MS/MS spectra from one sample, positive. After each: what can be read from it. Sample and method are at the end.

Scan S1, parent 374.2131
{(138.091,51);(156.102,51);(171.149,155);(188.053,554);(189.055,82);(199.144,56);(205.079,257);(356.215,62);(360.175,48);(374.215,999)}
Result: Unassigned. Eluted at 178 s.

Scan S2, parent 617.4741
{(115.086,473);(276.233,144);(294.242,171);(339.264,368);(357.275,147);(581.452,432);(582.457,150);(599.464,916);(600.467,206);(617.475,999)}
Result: Neutral losses: H2O to 599.464, 2 H2O to 581.452. Ranked ion formulas (unconfirmed): C33H65N2O8+ 0.68. If right, neutral C33H64N2O8, [M+H]+. If C33H65N2O8+: peaks explained: 599.464 C33H63N2O7+, 581.452 C33H61N2O6+, 357.275 C19H37N2O4+, 339.264 C19H35N2O3+, 294.242 C18H32NO2+, 276.233 C18H30NO+, 115.086 C5H11N2O+. Eluted at 218 s.

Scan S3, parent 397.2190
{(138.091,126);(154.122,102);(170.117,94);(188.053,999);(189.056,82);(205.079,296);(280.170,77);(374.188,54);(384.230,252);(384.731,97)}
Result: Ion formula C19H34NaO7+; adduct and structure open. Another ion of the same compound would help confirm this. Much of the strong signal is not assigned to this ion. Eluted at 213 s.

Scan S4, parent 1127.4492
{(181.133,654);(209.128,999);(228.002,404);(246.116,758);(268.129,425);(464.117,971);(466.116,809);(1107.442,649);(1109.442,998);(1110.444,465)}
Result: Neutral losses: H2O to 1109.442, HF to 1107.442. Eluted at 187 s.

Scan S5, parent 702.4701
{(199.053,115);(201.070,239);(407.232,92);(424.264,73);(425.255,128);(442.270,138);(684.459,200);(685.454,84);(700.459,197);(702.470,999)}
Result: Neutral losses: H2O to 684.459. Ranked ion formulas (unconfirmed): C36H68N3O8S+ 0.10. Eluted at 250 s.

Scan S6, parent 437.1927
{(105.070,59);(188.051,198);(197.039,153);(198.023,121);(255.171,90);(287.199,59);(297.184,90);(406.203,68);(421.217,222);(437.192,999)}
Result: Ion formula probably C24H30NaO6+. A better scan would help confirm this. Eluted at 232 s.

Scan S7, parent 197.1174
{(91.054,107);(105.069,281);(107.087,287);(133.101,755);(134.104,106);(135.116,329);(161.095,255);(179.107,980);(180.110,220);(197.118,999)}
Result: Likely Loliolide, CC1(C)CC(O)CC2(C)OC(=O)C=C12 (C11H16O3, [M+H]+). Eluted at 163 s.
Annotated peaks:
  197.118 C11H17O3+ precursor
  179.107 C11H15O2+
  135.116 C10H15+
  133.101 C10H13+
  105.069 C8H9+
  91.054 C7H7+
Possible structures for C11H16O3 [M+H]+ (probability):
  Loliolide, CC1(C)CC(O)CC2(C)OC(=O)C=C12 0.81
  none of these 0.19

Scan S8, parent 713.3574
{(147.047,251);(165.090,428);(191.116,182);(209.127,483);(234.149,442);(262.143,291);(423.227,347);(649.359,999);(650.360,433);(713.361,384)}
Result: Ion formula probably C37H53N4O8S+. Eluted at 192 s.
Annotated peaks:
  713.361 C37H53N4O8S+ precursor
  262.143 C15H20NO3+
  234.149 C14H20NO2+
  209.127 C11H17N2O2+
  165.090 C10H13O2+
  147.047 C6H11O2S+

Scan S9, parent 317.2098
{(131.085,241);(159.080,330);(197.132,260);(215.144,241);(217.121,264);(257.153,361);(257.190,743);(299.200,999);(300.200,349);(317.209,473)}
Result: Ion formula probably C20H29O3+. Eluted at 239 s.
Annotated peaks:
  317.209 C20H29O3+ precursor
  299.200 C20H27O2+
  257.190 C18H25O+
  257.153 C17H21O2+
  217.121 C14H17O2+
  197.132 C15H17+
  159.080 C11H11O+
  131.085 C10H11+
Possible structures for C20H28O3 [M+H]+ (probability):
  Gestronol, CC(=O)C1(O)CCC2C3CCC4=CC(=O)CCC4C3CCC21C 0.23
  CC(=O)C1C(O)CC2C3CCC4=CC(=O)CC4(C)C3CCC21C 0.06
  none of these 0.71

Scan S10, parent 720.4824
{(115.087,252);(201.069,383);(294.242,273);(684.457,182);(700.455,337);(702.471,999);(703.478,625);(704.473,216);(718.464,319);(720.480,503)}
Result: Neutral losses: H2O to 702.471, 2 H2O to 684.457. Fragments with one fitting formula: 115.087 C5H11N2O+. Eluted at 200 s.

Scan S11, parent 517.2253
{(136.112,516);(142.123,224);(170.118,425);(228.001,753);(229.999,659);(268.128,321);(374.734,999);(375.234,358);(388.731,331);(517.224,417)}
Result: Fragments with one fitting formula: 170.118 C9H16NO2+, 136.112 C9H14N+. Eluted at 202 s.

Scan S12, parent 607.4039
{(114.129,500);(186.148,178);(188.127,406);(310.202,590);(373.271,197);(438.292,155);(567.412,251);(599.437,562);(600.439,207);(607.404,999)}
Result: [M+Na]+ of C30H56N4O7; a weak lead is CCC(C)C(C(CC(=O)N1CCCC1C(OC)C(C)C(=O)O)OC)N(C)C(=O)C(NC(=O)C(NC)C(C)C)C(C)C or something close to it. Another ion of the same compound would help confirm this. Eluted at 172 s.
Annotated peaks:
  607.404 C30H56N4NaO7+ precursor
  438.292 C21H41N3NaO5+
  310.202 C17H28NO4+
  188.127 C9H18NO3+
  186.148 C10H20NO2+
  114.129 C7H16N+

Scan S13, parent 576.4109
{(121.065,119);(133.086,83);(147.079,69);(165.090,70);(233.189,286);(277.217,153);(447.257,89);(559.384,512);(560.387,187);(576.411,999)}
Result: Likely Anapoe-X-114, CC(C)(C)CC(C)(C)c1ccc(OCCOCCOCCOCCOCCOCCOCCOCCO)cc1 (C30H54O9, [M+NH4]+). Eluted at 324 s.
Annotated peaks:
  576.411 C30H58NO9+ precursor
  559.384 C30H55O9+
  447.257 C22H39O9+
  277.217 C18H29O2+
  233.189 C16H25O+
  165.090 C10H13O2+
  147.079 C10H11O+
  133.086 C6H13O3+
  121.065 C8H9O+
Possible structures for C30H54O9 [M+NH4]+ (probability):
  Anapoe-X-114, CC(C)(C)CC(C)(C)c1ccc(OCCOCCOCCOCCOCCOCCOCCOCCO)cc1 0.73
  CCCCCCCCc1ccc(OCCOCCOCCOCCOCCOCCOCCOCCO)cc1 0.04
  none of these 0.23

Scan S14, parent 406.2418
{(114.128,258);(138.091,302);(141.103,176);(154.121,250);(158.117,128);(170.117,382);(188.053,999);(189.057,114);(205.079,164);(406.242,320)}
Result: Fragments with one fitting formula: 141.103 C7H13N2O+, 114.128 C7H16N+. Eluted at 213 s.

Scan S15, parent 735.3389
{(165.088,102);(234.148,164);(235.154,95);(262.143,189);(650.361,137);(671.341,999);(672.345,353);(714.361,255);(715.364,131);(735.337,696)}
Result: C37H52N4NaO8S+; most likely C37H52N4O8S as [M+Na]+. No structure assigned. Another ion of the same compound would help confirm this. Eluted at 196 s.
Annotated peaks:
  735.337 C37H52N4NaO8S+ precursor
  234.148 C14H20NO2+
  165.088 C8H14NaO2+

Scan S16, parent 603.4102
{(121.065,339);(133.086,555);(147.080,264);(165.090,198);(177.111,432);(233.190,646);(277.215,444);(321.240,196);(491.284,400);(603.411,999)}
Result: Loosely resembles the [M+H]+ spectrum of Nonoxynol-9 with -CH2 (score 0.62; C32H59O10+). Eluted at 322 s.

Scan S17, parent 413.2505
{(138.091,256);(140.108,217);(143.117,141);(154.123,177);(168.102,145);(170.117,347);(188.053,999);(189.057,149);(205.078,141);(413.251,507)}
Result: Fragments with one fitting formula: 140.108 C8H14NO+. Eluted at 217 s.

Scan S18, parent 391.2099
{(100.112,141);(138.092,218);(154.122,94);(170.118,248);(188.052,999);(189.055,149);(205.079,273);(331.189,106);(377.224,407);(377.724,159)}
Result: Neutral losses: C2H4O2 to 331.189. Fragments with one fitting formula: 170.118 C9H16NO2+, 138.092 C8H12NO+, 100.112 C6H14N+. Eluted at 209 s.

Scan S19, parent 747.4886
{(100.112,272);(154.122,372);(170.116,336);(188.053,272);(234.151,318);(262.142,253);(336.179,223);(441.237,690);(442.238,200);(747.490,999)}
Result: [M+H]+ of C40H66N4O9; a weak lead is Symplostatin 3, CCC(C)C(C(CC(=O)N1CCCC1C(OC)C(C)C(=O)OC(Cc1ccccc1)C(=O)O)OC)N(C)C(=O)C(NC(=O)C(C(C)C)N(C)C)C(C)C or something close to it. Eluted at 189 s.
Annotated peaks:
  747.490 C40H67N4O9+ precursor
  441.237 C25H33N2O5+
  154.122 C9H16NO+
  100.112 C6H14N+
Possible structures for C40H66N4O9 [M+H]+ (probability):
  Symplostatin 3, CCC(C)C(C(CC(=O)N1CCCC1C(OC)C(C)C(=O)OC(Cc1ccccc1)C(=O)O)OC)N(C)C(=O)C(NC(=O)C(C(C)C)N(C)C)C(C)C 0.51
  none of these 0.49

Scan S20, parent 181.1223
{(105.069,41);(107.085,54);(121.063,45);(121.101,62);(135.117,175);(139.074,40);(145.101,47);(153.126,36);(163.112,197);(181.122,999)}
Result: Likely Dihydroactinidiolide, CC1(C)CCCC2(C)OC(=O)C=C12 (C11H16O2, [M+H]+). Eluted at 194 s.
Annotated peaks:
  181.122 C11H17O2+ precursor
  163.112 C11H15O+
  145.101 C11H13+
  135.117 C10H15+
  121.101 C9H13+
  107.085 C8H11+
  105.069 C8H9+
Possible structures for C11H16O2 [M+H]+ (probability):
  Dihydroactinidiolide, CC1(C)CCCC2(C)OC(=O)C=C12 0.81
  none of these 0.19

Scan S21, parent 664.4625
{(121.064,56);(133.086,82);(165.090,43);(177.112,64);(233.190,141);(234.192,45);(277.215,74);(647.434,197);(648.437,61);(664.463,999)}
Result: [M+NH4]+ of C34H62O11; best candidate, uncertain: Oxtoxynol-10, CC(C)(C)CC(C)(C)c1ccc(OCCOCCOCCOCCOCCOCCOCCOCCOCCOCCO)cc1. Class: Benzene and substituted derivatives. Eluted at 320 s.
Annotated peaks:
  664.463 C34H66NO11+ precursor
  647.434 C34H63O11+
  277.215 C18H29O2+
  233.190 C16H25O+
  177.112 C8H17O4+
  165.090 C10H13O2+
  133.086 C6H13O3+
  121.064 C8H9O+
Possible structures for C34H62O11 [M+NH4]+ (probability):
  Oxtoxynol-10, CC(C)(C)CC(C)(C)c1ccc(OCCOCCOCCOCCOCCOCCOCCOCCOCCOCCO)cc1 0.58
  CCCCCCCCc1ccc(OCCOCCOCCOCCOCCOCCOCCOCCOCCOCCO)cc1 0.10
  CCCCCC(C)(C)c1ccc(OCCOCCOCCOCCOCCOCCOCCOCCOCCOCCO)cc1 0.04
  none of these 0.28

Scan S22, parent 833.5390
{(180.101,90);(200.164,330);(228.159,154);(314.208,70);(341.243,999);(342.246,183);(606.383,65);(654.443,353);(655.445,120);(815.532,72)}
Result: C43H73N6O10+; most likely C43H72N6O10 as [M+H]+. No structure assigned. Eluted at 297 s.
Annotated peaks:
  815.532 C43H71N6O9+
  314.208 C15H28N3O4+
  228.159 C12H22NO3+
  200.164 C11H22NO2+

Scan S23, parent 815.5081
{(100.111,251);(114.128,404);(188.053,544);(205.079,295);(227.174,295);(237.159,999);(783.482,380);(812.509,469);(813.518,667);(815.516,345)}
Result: C43H71N6O7S+; most likely C43H70N6O7S as [M+H]+. No structure assigned. A better scan would help confirm this. Eluted at 187 s.
Annotated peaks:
  815.516 C43H71N6O7S+ precursor
  783.482 C42H67N6O6S+
  237.159 C13H21N2O2+
  227.174 C12H23N2O2+
  205.079 C11H13N2S+
  188.053 C11H10NS+
  114.128 C7H16N+
  100.111 C6H14N+

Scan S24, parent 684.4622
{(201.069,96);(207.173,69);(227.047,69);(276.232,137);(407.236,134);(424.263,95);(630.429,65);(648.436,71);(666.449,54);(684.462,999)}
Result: Neutral losses: H2O to 666.449, 3 H2O to 630.429. Eluted at 259 s.

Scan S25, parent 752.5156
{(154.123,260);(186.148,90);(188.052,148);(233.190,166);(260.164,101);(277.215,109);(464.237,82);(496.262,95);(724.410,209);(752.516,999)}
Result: Ion formula probably C38H74NO13+. A better scan would help confirm this. Eluted at 317 s.
Annotated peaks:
  752.516 C38H74NO13+ precursor
  464.237 C17H38NO13+
  277.215 C18H29O2+
  260.164 C16H22NO2+
  233.190 C16H25O+
  186.148 C10H20NO2+
  154.123 C9H16NO+

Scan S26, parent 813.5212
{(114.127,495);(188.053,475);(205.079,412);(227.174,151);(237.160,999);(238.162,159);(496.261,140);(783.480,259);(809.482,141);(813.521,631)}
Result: Fragments with one fitting formula: 114.127 C7H16N+. Eluted at 189 s.

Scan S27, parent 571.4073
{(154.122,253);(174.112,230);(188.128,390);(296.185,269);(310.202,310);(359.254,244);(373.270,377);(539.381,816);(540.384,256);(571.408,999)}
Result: [M+H]+ of C29H54N4O7; a weak lead is CCC(C)C(C(CC(=O)N1CCCC1C(OC)C(C)C(=O)O)OC)N(C)C(=O)C(NC(=O)C(C)N(C)C)C(C)C or something close to it. Class: Peptidomimetics. Eluted at 168 s.
Annotated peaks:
  571.408 C29H55N4O7+ precursor
  539.381 C28H51N4O6+
  373.270 C19H37N2O5+
  359.254 C18H35N2O5+
  310.202 C17H28NO4+
  296.185 C16H26NO4+
  188.128 C9H18NO3+
  174.112 C8H16NO3+
  154.122 C9H16NO+

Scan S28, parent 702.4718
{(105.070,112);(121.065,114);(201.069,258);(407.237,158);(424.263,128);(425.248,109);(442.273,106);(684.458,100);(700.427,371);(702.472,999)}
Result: Neutral losses: H2O to 684.458. Fragments with one fitting formula: 121.065 C8H9O+, 105.070 C8H9+. Eluted at 228 s.

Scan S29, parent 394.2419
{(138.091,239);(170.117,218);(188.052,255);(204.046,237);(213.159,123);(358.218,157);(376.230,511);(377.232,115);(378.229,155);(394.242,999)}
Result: Ion formula probably C22H36NO3S+. A better scan would help confirm this. Eluted at 173 s.
Annotated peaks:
  394.242 C22H36NO3S+ precursor
  376.230 C22H34NO2S+
  358.218 C22H32NOS+
  204.046 C11H10NOS+
  188.052 C11H10NS+
  170.117 C9H16NO2+
  138.091 C8H12NO+

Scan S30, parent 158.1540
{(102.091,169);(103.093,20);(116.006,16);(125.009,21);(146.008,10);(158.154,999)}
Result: C9H20NO+; most likely C9H19NO as [M+H]+. No structure assigned. A better scan would help confirm this. Eluted at 198 s.
Annotated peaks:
  158.154 C9H20NO+ precursor
  102.091 C5H12NO+

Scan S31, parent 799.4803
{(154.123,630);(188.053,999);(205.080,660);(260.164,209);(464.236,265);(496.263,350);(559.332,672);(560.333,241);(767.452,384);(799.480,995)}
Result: C42H67N6O7S+; most likely C42H66N6O7S as [M+H]+. No structure assigned. Eluted at 213 s.
Annotated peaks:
  799.480 C42H67N6O7S+ precursor
  767.452 C41H63N6O6S+
  496.263 C28H38N3O3S+
  260.164 C16H22NO2+
  205.080 C11H13N2S+
  188.053 C11H10NS+
  154.123 C9H16NO+

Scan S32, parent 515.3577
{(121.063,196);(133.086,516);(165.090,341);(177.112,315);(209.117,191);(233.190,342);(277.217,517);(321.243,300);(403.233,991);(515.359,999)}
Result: [M+H]+ of C28H50O8; best candidate, uncertain: CC(C)(C)CC(C)(C)c1ccc(OCCOCCOCCOCCOCCOCCOCCO)cc1. Class: Benzene and substituted derivatives. Eluted at 326 s.
Annotated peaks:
  515.359 C28H51O8+ precursor
  403.233 C20H35O8+
  321.243 C20H33O3+
  277.217 C18H29O2+
  233.190 C16H25O+
  209.117 C12H17O3+
  165.090 C10H13O2+
Possible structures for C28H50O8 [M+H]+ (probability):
  CC(C)(C)CC(C)(C)c1ccc(OCCOCCOCCOCCOCCOCCOCCO)cc1 0.62
  none of these 0.38

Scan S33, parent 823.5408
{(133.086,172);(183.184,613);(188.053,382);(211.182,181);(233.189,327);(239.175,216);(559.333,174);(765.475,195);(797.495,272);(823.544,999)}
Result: Ion formula C42H79O15+; adduct and structure open. A better scan would help confirm this. Much of the strong signal is not assigned to this ion. Eluted at 316 s.

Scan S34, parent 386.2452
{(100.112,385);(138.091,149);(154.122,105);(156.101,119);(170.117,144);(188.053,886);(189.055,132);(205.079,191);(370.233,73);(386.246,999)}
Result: Fragments with one fitting formula: 100.112 C6H14N+. Eluted at 176 s.

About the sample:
Organism: Cyanobacteria
MS platform: maXis
Data set: Cyanobacteria Plate 32 33 34
Keywords: cyanobacterial extracts
